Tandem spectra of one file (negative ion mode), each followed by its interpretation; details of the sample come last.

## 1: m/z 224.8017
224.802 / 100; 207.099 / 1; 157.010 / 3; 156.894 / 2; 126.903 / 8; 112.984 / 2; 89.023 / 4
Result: Reads as inorganic or metal-containing ion. A better scan would help confirm this. RT 6.5 min. Collision energy 25.

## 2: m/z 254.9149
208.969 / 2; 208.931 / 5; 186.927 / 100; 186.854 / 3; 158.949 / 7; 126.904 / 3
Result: Reads as inorganic or metal-containing ion. The spectrum may be mixed. RT 6.5 min. Collision energy 25.

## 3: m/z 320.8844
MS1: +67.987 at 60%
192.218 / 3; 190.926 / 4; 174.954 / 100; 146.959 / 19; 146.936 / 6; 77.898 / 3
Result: Reads as inorganic or metal-containing ion. RT 6.5 min. Collision energy 25.

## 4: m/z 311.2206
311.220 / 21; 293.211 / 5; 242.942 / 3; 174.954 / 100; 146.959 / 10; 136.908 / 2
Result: Tentative composition C18H31O4-. Much of the strong signal is not assigned to this ion. The spectrum may be mixed. RT 6.5 min. Collision energy 25.

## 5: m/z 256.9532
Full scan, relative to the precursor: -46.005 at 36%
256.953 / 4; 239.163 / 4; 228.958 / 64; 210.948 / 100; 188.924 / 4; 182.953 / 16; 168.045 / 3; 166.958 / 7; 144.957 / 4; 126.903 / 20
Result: Reads as inorganic or metal-containing ion. RT 6.5 min. Collision energy 25.

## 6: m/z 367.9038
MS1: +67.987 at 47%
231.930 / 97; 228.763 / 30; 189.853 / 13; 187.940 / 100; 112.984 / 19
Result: Reads as inorganic or metal-containing ion. RT 6.5 min. Collision energy 25.

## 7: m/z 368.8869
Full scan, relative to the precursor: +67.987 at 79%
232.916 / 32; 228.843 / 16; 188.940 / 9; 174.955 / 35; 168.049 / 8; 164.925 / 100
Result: Reads as inorganic or metal-containing ion. RT 6.5 min. Collision energy 25.

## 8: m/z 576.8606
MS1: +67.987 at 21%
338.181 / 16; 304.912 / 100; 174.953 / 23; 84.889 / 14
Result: Reads as inorganic or metal-containing ion. RT 6.5 min. Collision energy 25.

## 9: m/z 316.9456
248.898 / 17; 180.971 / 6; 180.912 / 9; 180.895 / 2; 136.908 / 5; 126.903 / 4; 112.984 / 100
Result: Reads as inorganic or metal-containing ion. The spectrum may be mixed. RT 6.5 min. Collision energy 25.

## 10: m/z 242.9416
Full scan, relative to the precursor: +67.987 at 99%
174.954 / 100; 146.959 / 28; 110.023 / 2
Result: Reads as inorganic or metal-containing ion. A better scan would help confirm this. RT 6.5 min. Collision energy 25.

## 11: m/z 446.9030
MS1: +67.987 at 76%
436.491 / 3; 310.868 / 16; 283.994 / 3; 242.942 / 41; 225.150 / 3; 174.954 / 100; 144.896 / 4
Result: Reads as inorganic or metal-containing ion. RT 6.5 min. Collision energy 25.

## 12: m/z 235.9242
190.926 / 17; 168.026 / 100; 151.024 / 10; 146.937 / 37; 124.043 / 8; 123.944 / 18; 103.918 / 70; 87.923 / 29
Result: Reads as inorganic or metal-containing ion. RT 6.5 min. Collision energy 25.

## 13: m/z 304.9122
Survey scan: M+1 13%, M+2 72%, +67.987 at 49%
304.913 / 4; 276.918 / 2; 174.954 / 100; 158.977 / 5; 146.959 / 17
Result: Reads as inorganic or metal-containing ion. A better scan would help confirm this. RT 6.5 min. Collision energy 25.

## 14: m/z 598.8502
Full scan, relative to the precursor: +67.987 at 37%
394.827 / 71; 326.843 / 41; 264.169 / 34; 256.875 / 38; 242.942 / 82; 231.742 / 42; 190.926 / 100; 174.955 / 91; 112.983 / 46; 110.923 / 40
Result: Reads as inorganic or metal-containing ion. RT 6.5 min. Collision energy 25.

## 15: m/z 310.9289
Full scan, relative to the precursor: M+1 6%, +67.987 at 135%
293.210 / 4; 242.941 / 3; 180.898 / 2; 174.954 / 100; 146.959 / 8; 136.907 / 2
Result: Reads as inorganic or metal-containing ion. RT 6.5 min. Collision energy 25.

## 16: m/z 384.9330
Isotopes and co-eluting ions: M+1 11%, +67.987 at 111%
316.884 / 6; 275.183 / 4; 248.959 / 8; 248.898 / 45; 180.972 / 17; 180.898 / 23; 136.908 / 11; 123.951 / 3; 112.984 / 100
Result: Reads as inorganic or metal-containing ion. RT 6.6 min. Collision energy 25.

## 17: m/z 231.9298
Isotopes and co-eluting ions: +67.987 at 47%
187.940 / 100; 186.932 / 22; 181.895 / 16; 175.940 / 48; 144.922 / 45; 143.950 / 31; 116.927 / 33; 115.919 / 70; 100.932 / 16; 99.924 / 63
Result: Reads as inorganic or metal-containing ion. RT 6.6 min. Collision energy 25.

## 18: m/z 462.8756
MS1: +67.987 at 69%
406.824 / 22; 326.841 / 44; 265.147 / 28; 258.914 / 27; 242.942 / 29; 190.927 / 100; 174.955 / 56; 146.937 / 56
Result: Reads as inorganic or metal-containing ion. RT 6.6 min. Collision energy 25.

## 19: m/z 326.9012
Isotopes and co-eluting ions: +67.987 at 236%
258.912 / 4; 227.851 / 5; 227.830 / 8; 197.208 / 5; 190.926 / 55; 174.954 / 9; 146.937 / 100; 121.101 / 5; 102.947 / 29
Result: Reads as inorganic or metal-containing ion. RT 6.6 min. Collision energy 25.

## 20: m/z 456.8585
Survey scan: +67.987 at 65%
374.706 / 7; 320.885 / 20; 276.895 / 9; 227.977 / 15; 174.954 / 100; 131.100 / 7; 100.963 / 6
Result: Reads as inorganic or metal-containing ion. RT 6.6 min. Collision energy 25.

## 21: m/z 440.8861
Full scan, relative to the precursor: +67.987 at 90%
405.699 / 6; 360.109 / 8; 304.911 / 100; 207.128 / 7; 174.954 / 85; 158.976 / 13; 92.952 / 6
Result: Reads as inorganic or metal-containing ion. A better scan would help confirm this. RT 6.6 min. Collision energy 25.

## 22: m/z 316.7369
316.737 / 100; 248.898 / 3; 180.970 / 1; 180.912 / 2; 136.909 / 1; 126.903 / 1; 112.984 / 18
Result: Reads as inorganic or metal-containing ion. RT 6.6 min. Collision energy 25.

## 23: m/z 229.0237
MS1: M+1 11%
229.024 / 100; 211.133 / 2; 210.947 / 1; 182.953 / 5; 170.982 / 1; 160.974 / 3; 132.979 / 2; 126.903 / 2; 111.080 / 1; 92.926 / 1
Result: Reads as inorganic or metal-containing ion. RT 6.6 min. Collision energy 25.

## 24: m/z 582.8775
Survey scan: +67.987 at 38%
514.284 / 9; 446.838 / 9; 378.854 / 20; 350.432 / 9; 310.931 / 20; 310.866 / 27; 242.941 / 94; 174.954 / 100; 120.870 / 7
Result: Reads as inorganic or metal-containing ion. RT 6.6 min. Collision energy 25.

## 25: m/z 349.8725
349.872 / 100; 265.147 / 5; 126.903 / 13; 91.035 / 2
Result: Reads as inorganic or metal-containing ion. A better scan would help confirm this. RT 6.6 min. Collision energy 25.

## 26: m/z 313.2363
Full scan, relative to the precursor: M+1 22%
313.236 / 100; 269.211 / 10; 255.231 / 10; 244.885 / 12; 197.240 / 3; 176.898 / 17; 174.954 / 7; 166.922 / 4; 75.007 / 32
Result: Tentative composition C18H33O4-. RT 6.6 min. Collision energy 25.

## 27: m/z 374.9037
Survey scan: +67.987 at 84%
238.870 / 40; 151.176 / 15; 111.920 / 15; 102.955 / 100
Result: Reads as inorganic or metal-containing ion. RT 6.6 min. Collision energy 25.

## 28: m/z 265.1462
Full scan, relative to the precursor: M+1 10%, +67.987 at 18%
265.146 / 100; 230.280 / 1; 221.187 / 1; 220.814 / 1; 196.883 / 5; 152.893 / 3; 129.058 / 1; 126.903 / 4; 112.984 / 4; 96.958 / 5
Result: Reads as inorganic or metal-containing ion. RT 6.6 min. Collision energy 25.

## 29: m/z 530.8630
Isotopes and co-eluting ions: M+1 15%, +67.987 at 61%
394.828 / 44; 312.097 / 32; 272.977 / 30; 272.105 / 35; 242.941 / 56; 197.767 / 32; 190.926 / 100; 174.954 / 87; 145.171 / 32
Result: Reads as inorganic or metal-containing ion. RT 6.6 min. Collision energy 25.

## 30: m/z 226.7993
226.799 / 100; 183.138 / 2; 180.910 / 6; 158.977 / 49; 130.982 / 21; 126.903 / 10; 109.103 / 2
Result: Reads as inorganic or metal-containing ion. The spectrum may be mixed. RT 6.6 min. Collision energy 25.

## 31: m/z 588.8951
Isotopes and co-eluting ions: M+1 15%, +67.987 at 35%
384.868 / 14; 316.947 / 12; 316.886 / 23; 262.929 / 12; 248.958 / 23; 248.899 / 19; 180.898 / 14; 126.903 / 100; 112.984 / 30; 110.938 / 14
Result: Reads as inorganic or metal-containing ion. RT 6.6 min. Collision energy 25.

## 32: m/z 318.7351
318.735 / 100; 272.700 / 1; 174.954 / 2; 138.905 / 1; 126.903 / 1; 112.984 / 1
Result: Reads as inorganic or metal-containing ion. RT 6.6 min. Collision energy 25.

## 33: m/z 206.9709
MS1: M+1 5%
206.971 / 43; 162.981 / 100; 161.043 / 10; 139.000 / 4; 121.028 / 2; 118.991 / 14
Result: Reads as inorganic or metal-containing ion. A better scan would help confirm this. RT 6.6 min. Collision energy 25.

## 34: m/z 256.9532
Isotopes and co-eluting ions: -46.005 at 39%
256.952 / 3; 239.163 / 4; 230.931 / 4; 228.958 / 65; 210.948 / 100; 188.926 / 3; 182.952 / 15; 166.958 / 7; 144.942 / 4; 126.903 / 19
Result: Reads as inorganic or metal-containing ion. RT 6.6 min. Collision energy 25.

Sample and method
Sample origin: Mus musculus
MS platform: Thermo Q Exactive Plus Orbitrap
Study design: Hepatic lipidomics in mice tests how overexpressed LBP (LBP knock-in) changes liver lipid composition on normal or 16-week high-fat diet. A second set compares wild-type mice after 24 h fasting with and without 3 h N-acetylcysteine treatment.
Time: 16 weeks
Method: negative mode, reversed phase C18
Genotype: wild type
Treatment: normal diet
Material: liver
Project: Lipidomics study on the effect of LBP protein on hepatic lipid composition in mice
